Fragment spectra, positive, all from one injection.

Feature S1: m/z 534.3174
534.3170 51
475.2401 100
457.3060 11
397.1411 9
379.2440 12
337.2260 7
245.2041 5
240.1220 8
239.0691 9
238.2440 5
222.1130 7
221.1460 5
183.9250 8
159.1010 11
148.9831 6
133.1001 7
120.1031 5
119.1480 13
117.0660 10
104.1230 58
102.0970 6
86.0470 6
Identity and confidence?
Tentative composition C24H50NNaO8P+. Another ion of the same compound would help confirm this. Estimated probability 0.74. tR 903 s.

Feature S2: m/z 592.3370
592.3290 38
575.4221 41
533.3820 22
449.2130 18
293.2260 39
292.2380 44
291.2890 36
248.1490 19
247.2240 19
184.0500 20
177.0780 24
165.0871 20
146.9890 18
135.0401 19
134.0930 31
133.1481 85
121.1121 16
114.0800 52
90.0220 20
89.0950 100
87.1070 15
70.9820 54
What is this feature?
Tentative composition C30H52NNaO7P+. This scan alone may not settle the call. tR 904 s.

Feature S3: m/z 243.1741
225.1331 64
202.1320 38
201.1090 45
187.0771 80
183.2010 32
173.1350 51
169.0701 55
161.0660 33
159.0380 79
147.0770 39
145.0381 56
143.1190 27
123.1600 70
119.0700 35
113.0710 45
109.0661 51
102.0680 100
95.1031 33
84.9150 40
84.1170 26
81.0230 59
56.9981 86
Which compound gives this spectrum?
Unassigned. tR 904 s.

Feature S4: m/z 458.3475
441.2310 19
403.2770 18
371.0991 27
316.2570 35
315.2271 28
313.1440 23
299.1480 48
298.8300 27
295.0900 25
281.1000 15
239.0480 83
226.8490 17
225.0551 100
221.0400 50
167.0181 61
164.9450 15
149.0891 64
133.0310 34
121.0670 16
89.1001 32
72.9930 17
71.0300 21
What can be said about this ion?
Ion formula C25H48NO6+; adduct and structure open. This scan alone may not settle the call. Much of the strong signal is not assigned to this ion. tR 904 s.

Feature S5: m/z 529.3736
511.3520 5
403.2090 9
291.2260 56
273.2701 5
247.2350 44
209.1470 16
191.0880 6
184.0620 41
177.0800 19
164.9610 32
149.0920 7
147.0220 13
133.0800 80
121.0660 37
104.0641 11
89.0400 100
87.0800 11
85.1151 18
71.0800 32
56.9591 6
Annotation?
Ion formula C29H53O8+; adduct and structure open. This scan alone may not settle the call. Much of the strong signal is not assigned to this ion. tR 904 s.

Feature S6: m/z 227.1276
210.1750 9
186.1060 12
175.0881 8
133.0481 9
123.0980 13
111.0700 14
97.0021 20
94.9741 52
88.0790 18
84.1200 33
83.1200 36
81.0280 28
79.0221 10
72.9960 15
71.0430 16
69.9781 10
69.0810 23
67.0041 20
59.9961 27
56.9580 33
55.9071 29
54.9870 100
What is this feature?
Ion formula C12H19O4+; adduct and structure open. This scan alone may not settle the call. Much of the strong signal is not assigned to this ion. tR 904 s.

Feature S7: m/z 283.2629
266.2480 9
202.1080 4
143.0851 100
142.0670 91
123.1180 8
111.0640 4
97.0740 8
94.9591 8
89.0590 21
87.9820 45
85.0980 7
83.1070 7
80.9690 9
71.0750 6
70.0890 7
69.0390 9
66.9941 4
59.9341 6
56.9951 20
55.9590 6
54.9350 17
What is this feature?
Tentative composition C18H35O2+. Much of the strong signal is not assigned to this ion. tR 904 s.

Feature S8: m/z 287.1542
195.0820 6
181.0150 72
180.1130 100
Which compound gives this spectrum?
Tentative composition C20H19N2+. This scan alone may not settle the call. Much of the strong signal is not assigned to this ion. tR 904 s.

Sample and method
Source: Homo sapiens
Mass spectrometer: Orbitrap Eclipse
Preparation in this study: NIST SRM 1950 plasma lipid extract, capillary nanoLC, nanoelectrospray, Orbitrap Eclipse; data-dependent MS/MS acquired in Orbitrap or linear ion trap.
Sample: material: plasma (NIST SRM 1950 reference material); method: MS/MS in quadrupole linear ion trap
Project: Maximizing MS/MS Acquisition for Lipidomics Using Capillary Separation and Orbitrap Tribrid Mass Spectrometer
